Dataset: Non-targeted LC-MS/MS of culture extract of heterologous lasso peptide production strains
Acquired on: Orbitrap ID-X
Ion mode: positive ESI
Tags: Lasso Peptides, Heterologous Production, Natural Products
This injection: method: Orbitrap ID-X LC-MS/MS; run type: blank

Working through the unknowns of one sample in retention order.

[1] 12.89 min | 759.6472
S above 30% of base peak | 759.646 [C46H88NaO6+ precursor]
M 5-30% | 95.085 [C7H11+]	495.439 [C31H59O4+]	517.423	523.472 [C33H63O4+]	545.454 [C33H62NaO4+]
W below 5% | 89.059	97.101 [C7H13+]	109.101 [C8H13+]	111.116 [C8H15+]	123.117 [C9H15+]	133.086	385.182	467.411	481.423 [C30H57O4+]	489.389	503.406 [C30H56NaO4+]	509.456 [C32H61O4+]	531.440	537.492	573.483 [C35H66NaO4+]	751.705
Best ion formula, uncertain: C46H88NaO6+.

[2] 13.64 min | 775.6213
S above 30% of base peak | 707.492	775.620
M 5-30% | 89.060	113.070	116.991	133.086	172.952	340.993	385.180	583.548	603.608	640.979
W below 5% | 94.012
By mass alone: 113.070 C5H9N2O+, 89.060 C4H9O2+. Commonly read as 89.060 (polyethylene glycol unit), though other structures fit. No formula scored well. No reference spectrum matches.

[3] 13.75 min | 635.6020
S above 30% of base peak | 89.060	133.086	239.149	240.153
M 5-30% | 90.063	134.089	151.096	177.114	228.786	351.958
By mass alone: 151.096 C6H15O4+, 89.060 C4H9O2+. Commonly read as 89.060 (polyethylene glycol unit), though other structures fit. No formula scored well. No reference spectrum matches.
